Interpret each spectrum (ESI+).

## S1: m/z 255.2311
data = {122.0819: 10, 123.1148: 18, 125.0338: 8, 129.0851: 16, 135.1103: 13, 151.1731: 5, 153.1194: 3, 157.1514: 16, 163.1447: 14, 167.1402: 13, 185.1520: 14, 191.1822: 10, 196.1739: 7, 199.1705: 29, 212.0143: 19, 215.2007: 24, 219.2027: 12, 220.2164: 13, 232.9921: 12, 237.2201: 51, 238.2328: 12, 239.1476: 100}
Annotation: Likely formula C16H30O2 ([M+H]+, ion C16H31O2+). Some main peaks are unassigned, so the spectrum may be mixed. Observed at 104 s.

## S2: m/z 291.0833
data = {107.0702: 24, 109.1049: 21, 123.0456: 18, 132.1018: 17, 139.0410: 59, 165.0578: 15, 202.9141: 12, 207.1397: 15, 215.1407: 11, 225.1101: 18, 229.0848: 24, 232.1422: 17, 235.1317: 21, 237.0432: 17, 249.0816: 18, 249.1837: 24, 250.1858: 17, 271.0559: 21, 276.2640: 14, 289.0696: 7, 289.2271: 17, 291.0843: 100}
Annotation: Low-mass fragments fit 123.0456 C7H7O2+, 107.0702 C4H11O3+. No confident formula. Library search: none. Observed at 106 s.

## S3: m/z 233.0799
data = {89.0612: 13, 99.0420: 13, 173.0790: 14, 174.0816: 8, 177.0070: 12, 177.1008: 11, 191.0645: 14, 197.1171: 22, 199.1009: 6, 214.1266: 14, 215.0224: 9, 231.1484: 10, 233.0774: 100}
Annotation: Tentative composition C11H14NaO4+. A better scan would help confirm this. Observed at 108 s.

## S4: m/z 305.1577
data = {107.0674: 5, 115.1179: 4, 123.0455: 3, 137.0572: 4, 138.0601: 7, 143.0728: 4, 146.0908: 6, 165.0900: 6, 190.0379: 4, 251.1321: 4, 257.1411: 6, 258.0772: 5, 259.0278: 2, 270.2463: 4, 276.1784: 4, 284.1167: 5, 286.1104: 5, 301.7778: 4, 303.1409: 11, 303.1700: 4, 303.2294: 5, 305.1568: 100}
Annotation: Tentative composition C12H26NaO7+. Another ion of the same compound would help confirm this. Observed at 117 s.

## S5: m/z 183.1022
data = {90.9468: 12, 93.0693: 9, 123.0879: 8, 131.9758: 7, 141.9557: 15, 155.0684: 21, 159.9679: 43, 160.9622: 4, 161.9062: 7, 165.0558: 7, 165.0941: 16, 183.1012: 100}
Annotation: Tentative composition C10H15O3+. Observed at 120 s.

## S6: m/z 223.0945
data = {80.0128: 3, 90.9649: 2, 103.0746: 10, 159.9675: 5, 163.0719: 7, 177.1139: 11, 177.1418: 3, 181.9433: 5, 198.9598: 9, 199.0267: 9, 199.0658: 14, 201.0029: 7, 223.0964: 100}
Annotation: Tentative composition C10H16NaO4+. A better scan would help confirm this. Observed at 120 s.

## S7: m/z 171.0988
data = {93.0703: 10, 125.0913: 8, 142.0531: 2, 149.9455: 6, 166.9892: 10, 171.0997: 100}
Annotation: Ion formula C7H16NaO3+; adduct and structure open. A better scan would help confirm this. Observed at 123 s.

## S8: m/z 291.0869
data = {87.0481: 3, 105.0345: 2, 107.0441: 2, 123.0444: (23, "C7H7O2+ loss of C8H8O4"), 124.0476: 5, 127.1425: 2, 139.0394: (79, "C7H7O3+ loss of C8H8O3"), 140.0454: 2, 147.0473: 5, 151.0384: (4, "C8H7O3+ loss of C7H8O3"), 164.0369: 2, 165.0540: (31, "C9H9O3+ loss of C6H6O3"), 167.0637: 2, 170.0500: 3, 177.0539: 2, 179.0752: 4, 185.1194: 2, 189.0521: 2, 207.0686: 9, 207.1098: 3, 208.0699: 4, 229.0536: 2, 231.0625: 4, 273.0769: (6, "C15H13O5+ loss of H2O"), 274.0765: 3, 289.1274: 5, 291.0879: (100, "C15H15O6+ precursor")}
Annotation: Likely formula C15H14O6 ([M+H]+, ion C15H15O6+). Likely class: Flavonoids. A better scan would help confirm this. (p = 0.81). Observed at 123 s.
Chance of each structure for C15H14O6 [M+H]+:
  epicatechin, Oc1cc(O)c2c(c1)OC(c1ccc(O)c(O)c1)C(O)C2 (39%)
  2-(2,3-dihydroxyphenyl)-3,4-dihydro-2H-chromene-3,5,7-triol, Oc1cc(O)c2c(c1)OC(c1cccc(O)c1O)C(O)C2 (7%)
  not listed (54%)

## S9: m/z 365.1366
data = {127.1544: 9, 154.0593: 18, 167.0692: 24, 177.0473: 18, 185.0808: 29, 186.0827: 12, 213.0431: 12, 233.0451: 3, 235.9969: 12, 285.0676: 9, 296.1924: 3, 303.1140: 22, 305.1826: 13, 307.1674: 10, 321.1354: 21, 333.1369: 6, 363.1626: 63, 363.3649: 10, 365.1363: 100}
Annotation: Tentative composition C20H22NaO5+. Another ion of the same compound would help confirm this. Observed at 124 s.

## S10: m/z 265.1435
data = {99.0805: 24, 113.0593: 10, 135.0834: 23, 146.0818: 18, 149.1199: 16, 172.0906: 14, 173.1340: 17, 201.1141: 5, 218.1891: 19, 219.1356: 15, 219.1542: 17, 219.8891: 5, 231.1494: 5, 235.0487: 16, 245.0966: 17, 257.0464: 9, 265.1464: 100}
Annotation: Tentative composition C15H21O4+. Observed at 125 s.

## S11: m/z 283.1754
data = {85.0990: 1, 89.0598: (19, "C4H9O2+ loss of C8H18O5"), 95.0869: (2, "C7H11+ loss of C5H16O7"), 123.1136: 3, 133.0874: (22, "C6H13O3+ loss of C6H14O4"), 165.0913: (1, "C10H13O2+ loss of C2H14O5"), 167.1731: 1, 177.1124: (23, "C8H17O4+ loss of C4H10O3"), 178.1126: 2, 195.1210: 3, 208.2161: 2, 211.1289: 2, 221.1375: (2, "C10H21O5+ loss of C2H6O2"), 225.2157: 1, 239.1697: 1, 241.2386: 2, 243.1399: 4, 243.2236: 1, 245.0138: 2, 247.1276: 2, 247.2376: 2, 249.1334: (1, "C11H21O6+ loss of CH6O"), 267.1417: 1, 277.9452: 1, 283.1748: (100, "C12H27O7+ precursor")}
Annotation: Tentatively Hexaethylene glycol, OCCOCCOCCOCCOCCOCCO (C12H26O7, [M+H]+). A better scan would help confirm this. (p = 0.53). Observed at 128 s.
Chance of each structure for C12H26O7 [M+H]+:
  Hexaethylene glycol, OCCOCCOCCOCCOCCOCCO (53%)
  not listed (47%)

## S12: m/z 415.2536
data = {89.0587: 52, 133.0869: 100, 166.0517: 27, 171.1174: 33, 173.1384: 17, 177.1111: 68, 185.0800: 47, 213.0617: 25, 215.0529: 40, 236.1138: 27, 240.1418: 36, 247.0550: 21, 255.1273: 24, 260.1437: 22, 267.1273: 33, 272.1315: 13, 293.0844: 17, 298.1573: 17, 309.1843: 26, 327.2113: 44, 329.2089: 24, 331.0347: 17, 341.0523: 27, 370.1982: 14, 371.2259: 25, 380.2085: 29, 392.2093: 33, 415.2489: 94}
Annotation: Precursor loses C2H7N to 370.1982. Low-mass fragments fit 171.1174 C13H15+, 89.0587 C4H9O2+. Possible markers: 89.0587 (polyethylene glycol unit). No confident formula. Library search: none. Observed at 128 s.

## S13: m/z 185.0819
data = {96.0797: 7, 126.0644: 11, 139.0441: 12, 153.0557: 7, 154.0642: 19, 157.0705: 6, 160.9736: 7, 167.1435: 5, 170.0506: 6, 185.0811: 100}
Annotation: Tentative composition C9H13O4+. A better scan would help confirm this. Observed at 130 s.

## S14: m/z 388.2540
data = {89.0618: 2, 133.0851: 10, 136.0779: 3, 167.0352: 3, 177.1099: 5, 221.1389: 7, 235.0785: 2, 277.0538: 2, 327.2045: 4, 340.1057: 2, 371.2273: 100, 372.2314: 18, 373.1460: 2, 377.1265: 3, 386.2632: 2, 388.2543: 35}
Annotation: Tentative composition C20H35N3NaO3+. A better scan would help confirm this. Observed at 132 s.

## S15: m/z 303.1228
data = {107.0711: (9, "C4H11O3+ loss of C13H8O2"), 137.0591: (100, "C8H9O2+ loss of C9H10O3"), 159.0395: 8, 171.1098: 28, 175.1103: 8, 177.0624: 9, 182.0708: 5, 189.0380: 8, 193.1693: 10, 203.1795: 7, 207.1034: (15, "C12H15O3+ loss of C5H4O2"), 219.1017: (12, "C13H15O3+ loss of C4H4O2"), 226.1023: 10, 241.0845: 14, 241.1214: (16, "C16H17O2+ loss of CH2O3"), 241.1471: 14, 251.0492: 10, 251.0884: 8, 260.2542: 11, 266.1697: 12, 267.1531: 11, 268.1957: 7, 277.1219: 5, 285.1839: 10, 286.2373: 7, 301.1416: 12}
Annotation: Tentative composition C17H19O5+. (p = 0.63). Observed at 133 s.

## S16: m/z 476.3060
data = {115.0364: 6, 133.0821: 18, 170.0549: 7, 177.1145: 17, 181.0866: (7, "C10H13O3+"), 185.0848: 19, 194.0549: 6, 197.0835: 6, 199.1854: 6, 203.1073: (7, "C13H15O2+"), 206.0618: 6, 209.0847: 5, 213.1082: 6, 217.0741: 8, 227.0926: (18, "C11H15O5+"), 232.1333: (5, "C14H18NO2+"), 235.0800: (7, "C9H15O7+"), 251.0870: 12, 257.0927: 6, 265.1235: 5, 281.0952: 10, 282.1064: 8, 309.1059: 5, 415.2561: (7, "C18H39O10+ loss of C2H7NO"), 459.2817: (74, "C20H43O11+ loss of NH3"), 460.2805: 36, 461.2806: 6, 476.3066: (100, "C20H46NO11+ precursor")}
Annotation: Tentative composition C20H46NO11+. A better scan would help confirm this. (p = 0.71). Observed at 134 s.

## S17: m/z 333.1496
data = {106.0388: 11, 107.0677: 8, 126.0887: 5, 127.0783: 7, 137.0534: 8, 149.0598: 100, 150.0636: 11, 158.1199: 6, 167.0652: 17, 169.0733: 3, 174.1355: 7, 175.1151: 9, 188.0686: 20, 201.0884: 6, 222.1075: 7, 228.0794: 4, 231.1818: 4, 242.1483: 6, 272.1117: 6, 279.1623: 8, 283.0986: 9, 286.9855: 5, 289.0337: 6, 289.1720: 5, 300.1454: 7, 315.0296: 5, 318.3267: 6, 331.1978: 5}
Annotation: Tentative composition C18H22NO5+. What was isolated is the M+1 isotope of that ion. (p = 0.51). Observed at 134 s.

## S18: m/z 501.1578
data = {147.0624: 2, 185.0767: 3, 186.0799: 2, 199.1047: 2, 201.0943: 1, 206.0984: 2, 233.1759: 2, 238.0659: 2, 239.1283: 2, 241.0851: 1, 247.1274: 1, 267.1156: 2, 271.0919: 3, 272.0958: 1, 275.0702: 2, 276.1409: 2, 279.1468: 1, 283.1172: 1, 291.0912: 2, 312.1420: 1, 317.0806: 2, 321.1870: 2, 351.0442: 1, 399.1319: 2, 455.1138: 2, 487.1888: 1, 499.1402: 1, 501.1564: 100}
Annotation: Tentative composition C20H30NaO13+. A better scan would help confirm this. Observed at 135 s.

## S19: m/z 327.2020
data = {89.0589: (10, "C4H9O2+"), 131.1245: 2, 133.0872: (38, "C6H13O3+ loss of C8H18O5"), 134.0880: 2, 149.1021: 2, 150.0496: 2, 151.0919: 2, 177.1133: (17, "C8H17O4+ loss of C6H14O4"), 179.0724: 2, 181.1603: (2, "C12H21O+ loss of C2H10O7"), 191.1707: 2, 195.1227: (3, "C8H19O5+ loss of C6H12O3"), 197.1362: 2, 215.1334: 3, 220.0975: 2, 221.1437: 11, 239.1494: (5, "C10H23O6+ loss of C4H8O2"), 240.1526: 3, 241.1576: 2, 250.0651: 2, 261.1075: 3, 282.1745: 2, 283.1721: 3, 308.1270: 2, 311.1738: 4, 325.1423: 4, 325.2346: 2, 327.2035: (100, "C14H31O8+ precursor")}
Annotation: Tentatively heptaethylene glycol, OCCOCCOCCOCCOCCOCCOCCO (C14H30O8, [M+H]+). Likely class: Organooxygen compounds. (p = 0.61). Observed at 138 s.
Chance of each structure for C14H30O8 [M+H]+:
  heptaethylene glycol, OCCOCCOCCOCCOCCOCCOCCO (61%)
  not listed (39%)

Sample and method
Species: Homo sapiens
Acquired on: maXis
Preparation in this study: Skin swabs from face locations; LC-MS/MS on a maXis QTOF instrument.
Time: day 1, 8 hours after first use
Treatment: Colgate facial cleanser
Material: facial skin swab
Dataset: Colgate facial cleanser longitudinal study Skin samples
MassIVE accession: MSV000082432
